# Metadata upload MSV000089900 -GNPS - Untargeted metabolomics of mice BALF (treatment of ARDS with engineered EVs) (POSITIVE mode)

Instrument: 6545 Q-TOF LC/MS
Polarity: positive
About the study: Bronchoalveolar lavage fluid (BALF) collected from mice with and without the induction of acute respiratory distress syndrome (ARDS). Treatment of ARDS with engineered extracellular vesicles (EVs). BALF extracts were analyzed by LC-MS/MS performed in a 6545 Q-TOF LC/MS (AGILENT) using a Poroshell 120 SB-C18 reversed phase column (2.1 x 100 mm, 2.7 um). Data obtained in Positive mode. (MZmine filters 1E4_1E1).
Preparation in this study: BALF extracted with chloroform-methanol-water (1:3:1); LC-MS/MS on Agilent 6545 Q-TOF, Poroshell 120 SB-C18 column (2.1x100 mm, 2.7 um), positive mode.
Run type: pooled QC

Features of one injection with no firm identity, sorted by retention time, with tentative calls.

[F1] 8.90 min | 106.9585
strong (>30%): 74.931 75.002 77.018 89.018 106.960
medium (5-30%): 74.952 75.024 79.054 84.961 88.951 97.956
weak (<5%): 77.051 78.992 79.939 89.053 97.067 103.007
Neutral losses: CH4O to 74.931.

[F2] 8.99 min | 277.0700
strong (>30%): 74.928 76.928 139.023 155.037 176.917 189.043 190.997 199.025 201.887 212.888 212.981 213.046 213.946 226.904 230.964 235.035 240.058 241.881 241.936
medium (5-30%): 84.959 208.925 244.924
Ion formula probably C12H14NaO6+. Another ion of the same compound would help confirm this. Some main peaks are unassigned, so the spectrum may be mixed.

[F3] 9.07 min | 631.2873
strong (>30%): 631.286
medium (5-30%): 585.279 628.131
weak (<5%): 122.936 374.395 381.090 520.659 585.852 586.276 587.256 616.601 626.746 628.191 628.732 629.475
Neutral losses: CH2O2 to 585.279. Formula candidates: C27H43N4O13+ (37% of fragment height); C39H39N2O6+ (37% of fragment height).

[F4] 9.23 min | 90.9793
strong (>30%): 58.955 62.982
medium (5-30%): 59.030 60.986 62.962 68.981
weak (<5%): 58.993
Reads as inorganic or metal-containing ion.

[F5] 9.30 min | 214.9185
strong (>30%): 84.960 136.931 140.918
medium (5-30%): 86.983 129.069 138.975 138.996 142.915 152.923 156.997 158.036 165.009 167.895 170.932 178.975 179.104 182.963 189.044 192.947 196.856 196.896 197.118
Reads as inorganic or metal-containing ion.

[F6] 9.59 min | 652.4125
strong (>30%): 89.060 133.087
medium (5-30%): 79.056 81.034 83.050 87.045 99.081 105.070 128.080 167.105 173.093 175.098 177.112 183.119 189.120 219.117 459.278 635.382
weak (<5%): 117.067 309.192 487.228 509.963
[M+NH4]+ of C28H58O15; probably HO-PEG14-OH, OCCOCCOCCOCCOCCOCCOCCOCCOCCOCCOCCOCCOCCOCCO or a near isomer. Class: Organooxygen compounds.
Peaks: m/z 81.034 C5H5O+; m/z 83.050 C5H7O+; m/z 87.045 C4H7O2+; m/z 89.060 C4H9O2+; m/z 99.081 C6H11O+; m/z 105.070 C8H9+; m/z 133.087 C6H13O3+; m/z 175.098 C8H15O4+; m/z 177.112 C8H17O4+; m/z 219.117 C17H15+; m/z 309.192 C14H29O7+; m/z 459.278 C20H43O11+
Candidates for C28H58O15 [M+NH4]+, with the chance of each: HO-PEG14-OH, OCCOCCOCCOCCOCCOCCOCCOCCOCCOCCOCCOCCOCCOCCO: 0.41; other: 0.59

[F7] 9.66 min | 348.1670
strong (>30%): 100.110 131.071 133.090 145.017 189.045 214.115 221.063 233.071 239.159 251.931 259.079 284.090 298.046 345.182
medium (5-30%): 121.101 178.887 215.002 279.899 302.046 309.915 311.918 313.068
Not annotated.

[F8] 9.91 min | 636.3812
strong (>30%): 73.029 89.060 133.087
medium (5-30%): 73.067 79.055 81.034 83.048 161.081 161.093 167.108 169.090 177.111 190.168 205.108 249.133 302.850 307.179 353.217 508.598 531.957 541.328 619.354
Ion formula probably C27H58NO15+.
Peaks: m/z 73.029 C3H5O2+; m/z 79.055 C6H7+; m/z 81.034 C5H5O+; m/z 83.048 C5H7O+; m/z 89.060 C4H9O2+; m/z 133.087 C6H13O3+; m/z 161.081 C7H13O4+; m/z 169.090 C12H11N+•; m/z 205.108 C9H17O5+; m/z 249.133 C11H21O6+; m/z 353.217 C16H33O8+; m/z 619.354 C27H55O15+ (loss of NH3)
Candidates for C27H54O15 [M+NH4]+, with the chance of each: O=C(O)CCOCCOCCOCCOCCOCCOCCOCCOCCOCCOCCOCCOCCO: 0.39; other: 0.61

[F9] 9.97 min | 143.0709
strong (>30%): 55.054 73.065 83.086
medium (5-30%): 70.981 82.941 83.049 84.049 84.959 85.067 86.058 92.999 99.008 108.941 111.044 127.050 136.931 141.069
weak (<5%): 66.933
C7H11O3+; most likely C7H10O3 as [M+H]+. No structure assigned.
Peaks: m/z 55.054 C4H7+ (loss of C3H4O3); m/z 73.065 C4H9O+ (loss of C3H2O2); m/z 83.049 C5H7O+ (loss of C2H4O2); m/z 99.008 C4H3O3+ (loss of C3H8); m/z 111.044 C6H7O2+ (loss of CH4O)

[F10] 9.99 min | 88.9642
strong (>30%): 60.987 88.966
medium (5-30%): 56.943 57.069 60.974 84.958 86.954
Reads as inorganic or metal-containing ion.

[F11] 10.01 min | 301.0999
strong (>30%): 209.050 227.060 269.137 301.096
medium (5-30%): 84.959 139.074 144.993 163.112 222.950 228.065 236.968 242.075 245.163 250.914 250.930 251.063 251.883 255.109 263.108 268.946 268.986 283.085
Tentatively Irloxacin, CCn1cc(C(=O)O)c(=O)c2cc(F)c(-n3cccc3)cc21 (C16H13FN2O3, [M+H]+).

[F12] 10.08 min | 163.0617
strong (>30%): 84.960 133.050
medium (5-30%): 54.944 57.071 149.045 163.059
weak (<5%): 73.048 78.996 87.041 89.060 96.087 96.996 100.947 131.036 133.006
Ion formula probably C6H11O5+. Some main peaks are unassigned, so the spectrum may be mixed.

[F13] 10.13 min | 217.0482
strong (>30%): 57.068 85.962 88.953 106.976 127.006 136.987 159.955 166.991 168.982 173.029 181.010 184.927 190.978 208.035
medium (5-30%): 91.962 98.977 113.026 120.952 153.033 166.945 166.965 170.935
Reads as inorganic or metal-containing ion.

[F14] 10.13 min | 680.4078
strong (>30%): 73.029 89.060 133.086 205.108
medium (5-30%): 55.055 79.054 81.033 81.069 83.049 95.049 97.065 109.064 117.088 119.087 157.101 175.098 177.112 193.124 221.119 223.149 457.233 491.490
No confident match or formula.

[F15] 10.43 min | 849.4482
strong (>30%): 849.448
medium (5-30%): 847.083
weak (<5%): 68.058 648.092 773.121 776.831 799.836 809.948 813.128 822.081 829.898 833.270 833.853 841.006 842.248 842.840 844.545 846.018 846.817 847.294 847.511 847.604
Ion formula probably C36H74KO19+. Another ion of the same compound would help confirm this.

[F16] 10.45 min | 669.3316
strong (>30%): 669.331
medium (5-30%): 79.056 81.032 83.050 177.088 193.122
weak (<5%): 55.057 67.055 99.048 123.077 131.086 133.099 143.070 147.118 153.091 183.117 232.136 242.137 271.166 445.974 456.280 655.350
Unknown.

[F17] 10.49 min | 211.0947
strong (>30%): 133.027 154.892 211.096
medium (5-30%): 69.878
Ion formula probably C9H16NaO4+.

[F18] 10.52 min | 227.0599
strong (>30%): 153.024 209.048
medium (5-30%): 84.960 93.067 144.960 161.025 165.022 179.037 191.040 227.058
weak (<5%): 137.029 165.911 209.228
Probably not a sample metabolite as such: calcium adduct ion, CaC9H15O4+.

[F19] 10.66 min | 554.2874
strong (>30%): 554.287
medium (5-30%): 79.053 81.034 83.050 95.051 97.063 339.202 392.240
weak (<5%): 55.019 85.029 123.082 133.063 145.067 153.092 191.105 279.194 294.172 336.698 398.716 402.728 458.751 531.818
Not annotated.

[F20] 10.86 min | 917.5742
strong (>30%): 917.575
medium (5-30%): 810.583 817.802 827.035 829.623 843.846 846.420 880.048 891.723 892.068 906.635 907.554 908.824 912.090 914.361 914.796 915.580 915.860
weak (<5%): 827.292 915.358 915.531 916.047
Ion formula probably C40H86NO21+. The selected precursor is its M+1 isotope peak.

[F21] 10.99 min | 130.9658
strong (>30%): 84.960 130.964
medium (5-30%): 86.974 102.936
Reads as inorganic or metal-containing ion. This scan alone may not settle the call.

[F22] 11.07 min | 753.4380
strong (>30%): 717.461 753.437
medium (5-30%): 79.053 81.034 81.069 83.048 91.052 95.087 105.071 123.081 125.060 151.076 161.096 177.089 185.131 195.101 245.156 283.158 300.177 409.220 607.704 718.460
Neutral losses: HCl to 717.461.
